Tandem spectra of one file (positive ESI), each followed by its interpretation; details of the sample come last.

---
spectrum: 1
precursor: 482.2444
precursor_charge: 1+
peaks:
  482.2438: 100  # precursor
  467.2202: 23  # C29H29N3O3+•
  436.2021: 3  # C28H26N3O2+ (loss of C2H6O)
  410.2224: 7  # C27H28N3O+ (loss of C3H4O2)
  394.1912: 10  # C26H24N3O+ (loss of C4H8O2)
  392.2119: 19  # C27H26N3+ (loss of C3H6O3)
  380.1734: 1  # C25H22N3O+ (loss of C5H10O2)
  377.1892: 1
  366.1976: 1
  366.1590: 1  # C24H20N3O+ (loss of C6H12O2)
  365.1514: 1
  352.1443: 2  # C23H18N3O+ (loss of C7H14O2)
Call: Tentative composition C30H32N3O3+. It comes off at 5.2 min.

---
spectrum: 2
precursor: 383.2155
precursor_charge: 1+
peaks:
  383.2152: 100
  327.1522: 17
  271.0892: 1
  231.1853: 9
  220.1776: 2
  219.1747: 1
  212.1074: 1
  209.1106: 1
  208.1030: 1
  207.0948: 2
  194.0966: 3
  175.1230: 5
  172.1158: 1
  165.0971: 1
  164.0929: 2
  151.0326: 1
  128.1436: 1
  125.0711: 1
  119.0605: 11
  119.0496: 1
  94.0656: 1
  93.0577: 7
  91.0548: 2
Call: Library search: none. Tentative formulas, best first: C23H31N2OS+ (score 0.14, explains 89%). Losses from the precursor: C4H8 to 327.1522. By mass alone: 128.1436 C8H18N+, 119.0605 C7H7N2+, 94.0656 C6H8N+, 91.0548 C7H7+. It comes off at 5.2 min.

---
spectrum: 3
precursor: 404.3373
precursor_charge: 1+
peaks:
  359.2797: 11  # C20H39O5+ (loss of C2H7N)
  341.2684: 35  # C20H37O4+ (loss of C2H9NO)
  323.2578: 49  # C20H35O3+ (loss of C2H11NO2)
  305.2470: 13  # C20H33O2+ (loss of C2H13NO3)
  192.0736: 5
  191.0705: 6
  183.1380: 40  # C11H19O2+
  180.0881: 4
  178.0578: 3
  177.0548: 4
  165.1273: 8  # C11H17O+
  155.1065: 12  # C9H15O2+
  153.1274: 100  # C10H17O+
  141.1272: 6  # C9H17O+
  135.1168: 4  # C10H15+
  130.0651: 4
  127.1119: 10  # C8H15O+
  109.1017: 4  # C8H13+
  107.0858: 4  # C8H11+
  99.0809: 4  # C6H11O+
  97.0653: 5  # C6H9O+
  95.0859: 4
  93.0703: 4
Call: Tentative composition C22H46NO5+. It comes off at 5.2 min.

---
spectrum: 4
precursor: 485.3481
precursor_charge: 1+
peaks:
  470.2278: 8
  431.3167: 30  # C27H43O4+ (loss of 3 H2O)
  413.3067: 21  # C27H41O3+ (loss of H8O4)
  293.2100: 5  # C18H29O3+ (loss of C9H20O4)
  275.2007: 5
  235.1698: 25  # C15H23O2+
  217.1582: 6  # C15H21O+
  209.1535: 41  # C13H21O2+
  201.1023: 14
  199.1479: 6  # C15H19+
  191.1433: 19  # C13H19O+
  177.1274: 5  # C12H17O+
  173.1324: 10  # C13H17+
  167.1068: 5  # C10H15O2+
  161.1324: 6  # C12H17+
  151.1119: 36  # C10H15O+
  149.1325: 7  # C11H17+
  147.1170: 8  # C11H15+
  145.1014: 8  # C11H13+
  135.1170: 5  # C10H15+
  133.1010: 15  # C10H13+
  125.0963: 100  # C8H13O+
  121.1012: 7  # C9H13+
  119.0856: 8  # C9H11+
  111.0808: 17  # C7H11O+
  109.1017: 6  # C8H13+
  109.0653: 7  # C7H9O+
  107.0860: 15  # C8H11+
  105.0704: 8  # C8H9+
  97.0651: 5  # C6H9O+
  95.0860: 10  # C7H11+
  93.0706: 6  # C7H9+
  91.0547: 11  # C7H7+
  85.0654: 26  # C5H9O+
  83.0609: 9
  81.0705: 12  # C6H9+
Call: Tentative composition C27H49O7+. It comes off at 5.2 min.

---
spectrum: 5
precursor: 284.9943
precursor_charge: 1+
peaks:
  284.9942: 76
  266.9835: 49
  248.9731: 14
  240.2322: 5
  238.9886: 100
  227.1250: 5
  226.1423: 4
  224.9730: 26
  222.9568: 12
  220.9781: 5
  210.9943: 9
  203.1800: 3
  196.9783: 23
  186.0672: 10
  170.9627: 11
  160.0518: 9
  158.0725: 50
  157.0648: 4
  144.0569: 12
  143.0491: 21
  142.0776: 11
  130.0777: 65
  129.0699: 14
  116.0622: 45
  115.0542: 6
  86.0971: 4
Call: Reads as metal adduct ion. It comes off at 5.2 min.

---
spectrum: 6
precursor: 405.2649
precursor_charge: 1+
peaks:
  405.2662: 18  # precursor
  342.2709: 4
  324.2631: 4
  321.1960: 100  # C21H25N2O+ (loss of C4H8N2)
  279.1491: 40  # C18H19N2O+ (loss of C7H14N2)
  278.1413: 38  # C18H18N2O+•
  266.1409: 5
  265.1333: 64  # C17H17N2O+ (loss of C8H16N2)
  237.1020: 12  # C15H13N2O+ (loss of C10H20N2)
  236.0943: 3
  223.0870: 8  # C14H11N2O+ (loss of C11H22N2)
  154.1308: 5
  153.1276: 7  # C10H17O+
  85.0767: 4
Call: Tentative composition C25H33N4O+. It comes off at 5.2 min.

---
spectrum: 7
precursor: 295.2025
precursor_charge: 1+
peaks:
  253.0290: 4
  250.1436: 100  # C14H20NO3+ (loss of C2H7N)
  227.1253: 31
  208.1331: 54  # C12H18NO2+ (loss of C4H9NO)
  191.1066: 17  # C12H15O2+ (loss of C4H12N2O)
  180.1014: 4
  121.0650: 63  # C8H9O+ (loss of C8H18N2O2)
  90.9771: 5
  87.0446: 19  # C4H7O2+
Call: Tentative composition C16H27N2O3+. It comes off at 5.3 min.

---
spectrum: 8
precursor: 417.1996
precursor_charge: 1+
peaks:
  417.1990: 96  # precursor
  375.1524: 18  # C23H23N2OS+ (loss of C3H6)
  357.1414: 12  # C23H21N2S+ (loss of C3H8O)
  325.1371: 9  # C19H21N2OS+ (loss of C7H8)
  283.0900: 4
  249.1055: 6  # C13H17N2OS+ (loss of C13H12)
  181.1011: 25  # C14H13+
  175.1231: 9  # C11H15N2+
  166.0777: 3
  160.1112: 4  # C11H14N+
  133.0759: 5  # C8H9N2+
  125.0960: 4
  118.0653: 4
  91.0547: 100  # C7H7+
Call: Likely formula C26H28N2OS ([M+H]+, ion C26H29N2OS+). It comes off at 5.3 min.
Chance of each structure for C26H28N2OS [M+H]+: CCSc1nc2c(c(=O)n1Cc1ccccc1)C1(CCCCC1)Cc1ccccc1-2 0.15; C=CCSc1nc2c(c(=O)n1Cc1ccccc1)C(CC)(CC)Cc1ccccc1-2 0.04; CCCn1c(SCc2ccccc2)nc2c(c1=O)C1(CCCC1)Cc1ccccc1-2 0.03; something else 0.78

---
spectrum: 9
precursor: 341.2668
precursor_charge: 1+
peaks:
  341.2651: 21  # precursor
  323.2571: 7  # C20H35O3+ (loss of H2O)
  305.2465: 8  # C20H33O2+ (loss of 2 H2O)
  295.1579: 4
  219.1747: 4
  201.1632: 4
  190.0867: 3
  183.1379: 24  # C11H19O2+ (loss of C9H18O2)
  178.0861: 9
  165.1274: 8  # C11H17O+ (loss of C9H20O3)
  164.0164: 31
  160.0757: 16
  155.1070: 10  # C9H15O2+ (loss of C11H22O2)
  153.1274: 100  # C10H17O+ (loss of C10H20O3)
  149.1324: 3
  147.1164: 4  # C11H15+ (loss of C9H22O4)
  135.1165: 5  # C10H15+
  127.1120: 16  # C8H15O+
  123.1167: 4
  121.1013: 4  # C9H13+
  113.0249: 4
  112.0218: 4
  109.1014: 6  # C8H13+
  109.0657: 4
  107.0859: 6  # C8H11+
  105.0701: 3
  105.0337: 7  # C7H5O+
  99.0807: 6  # C6H11O+
  97.0652: 12  # C6H9O+
  95.0858: 5  # C7H11+
  93.0704: 5  # C7H9+
  88.9320: 3
  81.0702: 5  # C6H9+
Call: Tentative composition C20H37O4+. A better scan would help confirm this. It comes off at 5.3 min.

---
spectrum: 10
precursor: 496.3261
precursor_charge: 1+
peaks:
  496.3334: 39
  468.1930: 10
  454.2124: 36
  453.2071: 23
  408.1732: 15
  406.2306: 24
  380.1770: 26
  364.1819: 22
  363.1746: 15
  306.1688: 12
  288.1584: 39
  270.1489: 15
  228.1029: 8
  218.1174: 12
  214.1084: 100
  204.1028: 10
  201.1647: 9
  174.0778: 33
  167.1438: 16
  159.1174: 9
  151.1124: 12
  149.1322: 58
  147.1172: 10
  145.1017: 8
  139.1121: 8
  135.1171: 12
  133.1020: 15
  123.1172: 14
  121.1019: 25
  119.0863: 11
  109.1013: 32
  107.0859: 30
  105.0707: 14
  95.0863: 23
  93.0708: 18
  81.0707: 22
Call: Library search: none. Tentative formulas, best first: C27H46NO7+ (score 0.36, explains 63%). By mass alone: 167.1438 C11H19O+, 159.1174 C12H15+, 151.1124 C10H15O+, 149.1322 C11H17+, 147.1172 C11H15+, 145.1017 C11H13+, 139.1121 C9H15O+, 135.1171 C10H15+, 133.1020 C10H13+, 123.1172 C9H15+, 121.1019 C9H13+, 119.0863 C9H11+, 109.1013 C8H13+, 107.0859 C8H11+, 105.0707 C8H9+, 95.0863 C7H11+, 93.0708 C7H9+, 81.0707 C6H9+. It comes off at 5.3 min.

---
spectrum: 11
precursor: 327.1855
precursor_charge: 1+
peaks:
  327.1848: 37  # precursor
  292.0964: 3
  285.1384: 100  # C20H17N2+ (loss of C3H6)
  284.1306: 86  # C20H16N2+•
  250.9994: 3
  183.1129: 4
  174.9921: 19
  98.9846: 99
Call: Tentative composition C23H23N2+. Likely class: Quinolines and derivatives. It comes off at 5.4 min.
Chance of each structure for C23H23N2 [M]+: 1,1'-diethyl-2,2'-cyanine, CCN1C(=Cc2ccc3ccccc3[n+]2CC)C=Cc2ccccc21 0.30; something else 0.70

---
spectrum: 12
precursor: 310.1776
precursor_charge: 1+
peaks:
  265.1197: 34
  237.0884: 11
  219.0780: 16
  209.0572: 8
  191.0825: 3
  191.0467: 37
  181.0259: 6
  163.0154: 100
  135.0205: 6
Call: Reads as metal adduct ion. It comes off at 5.4 min.

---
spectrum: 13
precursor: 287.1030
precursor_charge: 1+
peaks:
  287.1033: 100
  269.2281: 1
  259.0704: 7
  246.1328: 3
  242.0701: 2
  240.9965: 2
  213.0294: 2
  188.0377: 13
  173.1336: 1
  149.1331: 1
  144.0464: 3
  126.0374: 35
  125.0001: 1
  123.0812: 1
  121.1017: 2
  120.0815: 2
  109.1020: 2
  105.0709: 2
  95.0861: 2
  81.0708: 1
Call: Ion formula C11H21NaO5P+; adduct and structure open. Another ion of the same compound would help confirm this. It comes off at 5.4 min.

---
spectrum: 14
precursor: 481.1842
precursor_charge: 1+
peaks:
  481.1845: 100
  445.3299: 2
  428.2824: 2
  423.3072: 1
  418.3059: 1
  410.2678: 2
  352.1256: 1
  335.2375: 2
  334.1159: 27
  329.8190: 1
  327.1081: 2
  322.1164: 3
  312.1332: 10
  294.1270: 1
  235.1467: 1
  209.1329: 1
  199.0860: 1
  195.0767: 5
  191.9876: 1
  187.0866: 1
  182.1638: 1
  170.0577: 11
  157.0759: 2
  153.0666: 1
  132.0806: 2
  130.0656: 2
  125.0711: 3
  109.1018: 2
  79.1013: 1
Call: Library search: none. Formula: undetermined. By mass alone: 157.0759 C10H9N2+, 132.0806 C9H10N+, 130.0656 C9H8N+, 109.1018 C8H13+. It comes off at 5.4 min.

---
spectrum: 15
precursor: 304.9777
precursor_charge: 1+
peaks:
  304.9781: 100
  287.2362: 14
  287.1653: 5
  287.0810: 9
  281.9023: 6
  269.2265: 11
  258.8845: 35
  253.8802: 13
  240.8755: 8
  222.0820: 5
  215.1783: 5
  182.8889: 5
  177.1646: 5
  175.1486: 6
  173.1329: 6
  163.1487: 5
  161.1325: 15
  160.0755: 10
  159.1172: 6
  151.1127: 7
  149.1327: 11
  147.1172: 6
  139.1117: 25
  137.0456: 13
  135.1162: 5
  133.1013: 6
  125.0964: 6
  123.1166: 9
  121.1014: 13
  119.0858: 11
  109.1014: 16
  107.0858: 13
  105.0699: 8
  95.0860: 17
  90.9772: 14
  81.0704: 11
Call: Ion formula C12H11BrNaO3+; adduct and structure open. Another ion of the same compound would help confirm this. It comes off at 5.5 min.

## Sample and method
Listed for the study as a whole: Streptomyces, Micromonospora, Actinomadura, Verrucosispora
Mass spectrometer: Q Exactive
Study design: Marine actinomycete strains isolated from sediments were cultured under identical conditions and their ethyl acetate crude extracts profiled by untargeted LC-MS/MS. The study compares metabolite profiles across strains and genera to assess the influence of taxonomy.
Run details: material: bacterial culture crude extract; method: Q Exactive, C18, positive mode; time: 7 days; extract: ethyl acetate; medium: medium A1; strain: PTE-031
Project: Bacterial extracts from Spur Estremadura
